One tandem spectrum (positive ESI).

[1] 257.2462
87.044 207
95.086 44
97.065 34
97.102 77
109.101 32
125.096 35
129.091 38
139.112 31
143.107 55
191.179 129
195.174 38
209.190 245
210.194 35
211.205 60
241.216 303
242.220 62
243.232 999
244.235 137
Ion formula probably C16H33O2+.
Peak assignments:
- m/z 87.044 C4H7O2+ loss of C12H26
- m/z 95.086 C7H11+ loss of C9H22O2
- m/z 97.102 C7H13+ loss of C9H20O2
- m/z 143.107 C8H15O2+ loss of C8H18
- m/z 191.179 C14H23+ loss of C2H10O2
- m/z 209.190 C14H25O+ loss of C2H8O
- m/z 211.205 C14H27O+ loss of C2H6O
- m/z 241.216 C15H29O2+ loss of CH4
- m/z 243.232 C15H31O2+ loss of CH2
Chance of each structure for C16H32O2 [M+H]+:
- Methyl pentadecanoate, CCCCCCCCCCCCCCC(=O)OC: 0.10
- Tetradecyl acetate, CCCCCCCCCCCCCCOC(C)=O: 0.05
- something else: 0.85
